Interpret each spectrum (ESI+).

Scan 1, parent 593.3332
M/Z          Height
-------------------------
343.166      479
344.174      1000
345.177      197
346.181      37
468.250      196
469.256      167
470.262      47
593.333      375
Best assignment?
Likely formula C33H44N4O6 ([M+H]+, ion C33H45N4O6+). Likely class: Tetrapyrroles and derivatives. (p = 0.73). RT 4.7 min.
Structure candidates for C33H44N4O6 [M+H]+, most likely first: CCC1=C(C)C(Cc2[nH]c(C=C3N=C(CC4NC(=O)C(C)C4CC)C(C)=C3CCC(=O)O)c(CCC(=O)O)c2C)NC1=O (in silico) (0.16); something else (0.84)

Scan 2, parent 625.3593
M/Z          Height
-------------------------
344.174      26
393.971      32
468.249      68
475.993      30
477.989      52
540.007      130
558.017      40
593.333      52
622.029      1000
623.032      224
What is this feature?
Tentative composition C34H49N4O7+. A better scan would help confirm this. Some main peaks are unassigned, so the spectrum may be mixed. RT 4.7 min.

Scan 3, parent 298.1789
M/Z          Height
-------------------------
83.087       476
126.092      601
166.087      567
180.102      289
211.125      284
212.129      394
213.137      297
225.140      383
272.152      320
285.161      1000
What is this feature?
Small ions: 126.092 C7H12NO+, 83.087 C6H11+. No confident formula. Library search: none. RT 4.7 min.

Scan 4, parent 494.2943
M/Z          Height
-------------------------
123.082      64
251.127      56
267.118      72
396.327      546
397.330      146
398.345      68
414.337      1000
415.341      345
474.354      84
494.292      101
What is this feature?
Mass differences fit SO3 to 414.337. Likely formula C27H43NO5S ([M+H]+, ion C27H44NO5S+). (p = 0.77). RT 4.8 min.

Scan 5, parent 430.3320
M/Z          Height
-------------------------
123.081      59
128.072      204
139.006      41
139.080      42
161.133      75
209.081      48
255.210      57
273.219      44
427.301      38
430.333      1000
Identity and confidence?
Tentative composition C27H44NO3+. RT 4.8 min.

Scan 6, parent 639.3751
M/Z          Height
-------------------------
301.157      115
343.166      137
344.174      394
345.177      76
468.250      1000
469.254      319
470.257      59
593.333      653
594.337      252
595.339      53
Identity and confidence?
Likely formula C35H50N4O7 ([M+H]+, ion C35H51N4O7+). RT 4.8 min.

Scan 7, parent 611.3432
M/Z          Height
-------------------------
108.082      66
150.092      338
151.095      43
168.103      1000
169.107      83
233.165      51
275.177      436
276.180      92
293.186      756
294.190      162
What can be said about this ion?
Likely formula C33H46N4O7 ([M+H]+, ion C33H47N4O7+). (p = 0.83). RT 5.3 min.

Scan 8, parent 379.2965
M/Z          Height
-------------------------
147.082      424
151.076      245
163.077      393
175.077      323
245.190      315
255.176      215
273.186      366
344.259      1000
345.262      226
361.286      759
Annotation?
Mass differences fit H2O to 361.286. Tentative composition C22H39N2O3+. (p = 0.54). RT 5.4 min.

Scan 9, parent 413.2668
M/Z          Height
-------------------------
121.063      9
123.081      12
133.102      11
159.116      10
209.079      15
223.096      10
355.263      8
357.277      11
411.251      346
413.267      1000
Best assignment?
Tentative composition C24H38NaO4+. A better scan would help confirm this. RT 6.2 min.

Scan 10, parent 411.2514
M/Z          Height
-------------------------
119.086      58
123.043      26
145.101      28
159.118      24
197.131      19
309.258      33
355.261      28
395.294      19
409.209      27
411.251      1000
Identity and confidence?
Tentative composition C24H36NaO4+. (p = 0.81). RT 6.2 min.

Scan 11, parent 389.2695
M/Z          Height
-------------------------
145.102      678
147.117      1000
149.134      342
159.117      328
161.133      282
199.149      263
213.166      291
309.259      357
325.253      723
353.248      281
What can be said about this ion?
Mass differences fit 2 H2O to 353.248. [M+H]+ of C24H36O4; best candidate, uncertain: 3,12-Diketocholanic acid, CC(CCC(=O)O)C1CCC2C3CCC4CC(=O)CCC4(C)C3CC(=O)C12C. Likely class: Steroids and steroid derivatives. (p = 0.66). RT 6.3 min.
Structure candidates for C24H36O4 [M+H]+, most likely first: 3,12-Diketocholanic acid, CC(CCC(=O)O)C1CCC2C3CCC4CC(=O)CCC4(C)C3CC(=O)C12C (0.66); 7,12-Dioxo-5beta-cholan-24-oic acid, CC(CCC(=O)O)C1CCC2C3C(=O)CC4CCCCC4(C)C3CC(=O)C12C (0.03); something else (0.31)

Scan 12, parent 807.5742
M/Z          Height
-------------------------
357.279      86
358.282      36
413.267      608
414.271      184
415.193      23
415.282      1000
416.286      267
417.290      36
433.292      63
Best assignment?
The ion is C48H80NaO8+. RT 6.5 min.

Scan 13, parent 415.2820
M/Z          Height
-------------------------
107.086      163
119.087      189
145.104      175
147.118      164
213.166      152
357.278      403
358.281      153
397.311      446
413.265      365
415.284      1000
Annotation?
The ion is C24H40NaO4+. (p = 0.99). RT 6.5 min.

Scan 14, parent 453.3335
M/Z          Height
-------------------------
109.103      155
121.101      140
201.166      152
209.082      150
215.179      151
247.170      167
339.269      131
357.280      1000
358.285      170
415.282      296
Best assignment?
Ranked ion formulas (unconfirmed): C25H45N2O5+ (58% of fragment height). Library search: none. RT 6.6 min.

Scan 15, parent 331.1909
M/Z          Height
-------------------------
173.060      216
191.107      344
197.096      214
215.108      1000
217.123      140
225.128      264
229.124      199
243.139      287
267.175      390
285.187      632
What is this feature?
Mass differences fit CH2O2 to 285.187. [M+H]+ of C20H26O4; best candidate, uncertain: Carnosol, CC(C)c1cc2c(c(O)c1O)C13CCCC(C)(C)C1CC2OC3=O. Likely class: Prenol lipids. (p = 0.56). RT 6.6 min.
Structure candidates for C20H26O4 [M+H]+, most likely first: Carnosol, CC(C)c1cc2c(c(O)c1O)C13CCCC(C)(C)C1CC2OC3=O (0.56); CC(C)c1cc2c(c(O)c1O)C1C3CCC(C)(C)C1CC2OC3=O (0.05); CC(C)c1cc(O)c2c(c1O)C1CC3C(C)(C)CCCC23C(=O)O1 (0.04); CC(C)C1=CC(=O)C2=C(CCC3C(C)(C)CCCC23C(=O)O)C1=O (0.03); something else (0.32)

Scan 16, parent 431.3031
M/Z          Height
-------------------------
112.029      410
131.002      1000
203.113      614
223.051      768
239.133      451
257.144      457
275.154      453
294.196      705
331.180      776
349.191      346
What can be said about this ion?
No confident formula. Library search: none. RT 6.9 min.

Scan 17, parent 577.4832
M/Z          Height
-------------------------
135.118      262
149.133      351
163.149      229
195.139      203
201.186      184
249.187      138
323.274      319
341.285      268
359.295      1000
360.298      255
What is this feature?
Tentative composition C36H65O5+. The call may need more than this one scan. (p = 0.62). RT 7.4 min.

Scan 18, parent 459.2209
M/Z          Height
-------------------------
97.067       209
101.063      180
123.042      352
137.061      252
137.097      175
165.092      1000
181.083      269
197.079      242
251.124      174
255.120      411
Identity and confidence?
No confident formula. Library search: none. RT 7.9 min.

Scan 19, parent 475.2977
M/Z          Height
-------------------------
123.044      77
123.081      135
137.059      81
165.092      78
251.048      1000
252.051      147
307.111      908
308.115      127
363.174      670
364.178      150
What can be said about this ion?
Likely formula C28H43O4P ([M+H]+, ion C28H44O4P+). (p = 0.88). RT 8.3 min.
Structure candidates for C28H43O4P [M+H]+, most likely first: bis(2,4-ditert-butylphenyl) hydrogen phosphate, CC(C)(C)c1ccc(OP(=O)(O)Oc2ccc(C(C)(C)C)cc2C(C)(C)C)c(C(C)(C)C)c1 (0.44); bis(2,6-ditert-butylphenyl) hydrogen phosphate, CC(C)(C)c1cccc(C(C)(C)C)c1OP(=O)(O)Oc1c(C(C)(C)C)cccc1C(C)(C)C (0.07); bis(4-tert-butylphenyl) 2-ethylhexyl phosphate, CCCCC(CC)COP(=O)(Oc1ccc(C(C)(C)C)cc1)Oc1ccc(C(C)(C)C)cc1 (0.04); CC(C)(C)CC(C)(C)c1ccc(OP(=O)(O)Oc2ccc(C(C)(C)CC(C)(C)C)cc2)cc1 (0.03); something else (0.42)

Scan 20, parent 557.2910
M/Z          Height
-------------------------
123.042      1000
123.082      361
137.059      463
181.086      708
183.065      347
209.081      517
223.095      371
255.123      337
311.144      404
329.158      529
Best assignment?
No confident formula. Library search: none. RT 9.3 min.

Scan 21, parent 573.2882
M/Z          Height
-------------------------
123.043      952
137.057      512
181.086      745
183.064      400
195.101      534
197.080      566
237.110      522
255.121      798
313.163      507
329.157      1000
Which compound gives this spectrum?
No confident formula. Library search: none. RT 9.6 min.

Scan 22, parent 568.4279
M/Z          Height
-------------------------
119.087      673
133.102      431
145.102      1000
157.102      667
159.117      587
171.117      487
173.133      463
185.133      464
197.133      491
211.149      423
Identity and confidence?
Small ions: 173.133 C13H17+, 171.117 C13H15+, 157.102 C12H13+, 145.102 C11H13+, 119.087 C9H11+. No confident formula. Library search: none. RT 9.6 min.

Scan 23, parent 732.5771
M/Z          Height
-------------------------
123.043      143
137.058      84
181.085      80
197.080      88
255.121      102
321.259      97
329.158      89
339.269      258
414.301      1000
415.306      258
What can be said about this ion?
Likely formula C44H77NO7 ([M+H]+, ion C44H78NO7+). A better scan would help confirm this. (p = 0.81). RT 9.7 min.
Structure candidates for C44H77NO7 [M+H]+, most likely first: CCCCCCC(O)CCCCCCCCCCC(=O)OC1CCC2(C)C(CCC3C2CC(O)C2(C)C(C(C)CCC(=O)NCC(=O)O)CCC32)C1 (in silico) (0.13); something else (0.87)

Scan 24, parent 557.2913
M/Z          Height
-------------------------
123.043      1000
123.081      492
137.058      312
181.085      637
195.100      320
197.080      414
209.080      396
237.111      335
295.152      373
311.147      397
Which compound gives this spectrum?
No confident formula. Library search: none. RT 9.8 min.

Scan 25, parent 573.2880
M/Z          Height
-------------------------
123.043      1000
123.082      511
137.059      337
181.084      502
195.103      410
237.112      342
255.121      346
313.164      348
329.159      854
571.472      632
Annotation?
No confident formula. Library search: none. RT 9.8 min.

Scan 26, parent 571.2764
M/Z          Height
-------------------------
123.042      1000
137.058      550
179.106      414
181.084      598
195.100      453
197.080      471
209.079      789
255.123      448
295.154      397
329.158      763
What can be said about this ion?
No confident formula. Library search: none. RT 9.8 min.

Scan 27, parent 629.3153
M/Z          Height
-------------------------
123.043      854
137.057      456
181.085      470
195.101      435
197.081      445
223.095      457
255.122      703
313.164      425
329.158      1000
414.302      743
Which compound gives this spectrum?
Ranked ion formulas (unconfirmed): C29H50NaO13+ (91% of fragment height). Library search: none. RT 9.8 min.

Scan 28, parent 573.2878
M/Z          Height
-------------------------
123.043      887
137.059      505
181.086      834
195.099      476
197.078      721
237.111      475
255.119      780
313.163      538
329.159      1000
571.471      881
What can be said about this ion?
No confident formula. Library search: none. RT 9.9 min.

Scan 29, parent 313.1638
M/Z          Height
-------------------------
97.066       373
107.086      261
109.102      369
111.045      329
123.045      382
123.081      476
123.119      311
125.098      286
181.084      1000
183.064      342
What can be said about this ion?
Tentative composition C14H26NaO6+. Another ion of the same compound would help confirm this. (p = 0.55). RT 10.0 min.

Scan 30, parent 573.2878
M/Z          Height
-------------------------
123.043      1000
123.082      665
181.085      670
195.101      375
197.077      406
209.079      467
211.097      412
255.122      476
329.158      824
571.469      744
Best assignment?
No confident formula. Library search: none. RT 10.0 min.

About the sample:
Study organism: Homo sapiens
Instrument: maXis
Preparation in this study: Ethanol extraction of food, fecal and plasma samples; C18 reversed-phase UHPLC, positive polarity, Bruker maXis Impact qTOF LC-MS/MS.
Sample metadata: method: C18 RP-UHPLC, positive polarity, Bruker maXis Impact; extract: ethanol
Data set: CIAO C18-LC-MS/MS Positive Polarity
Repository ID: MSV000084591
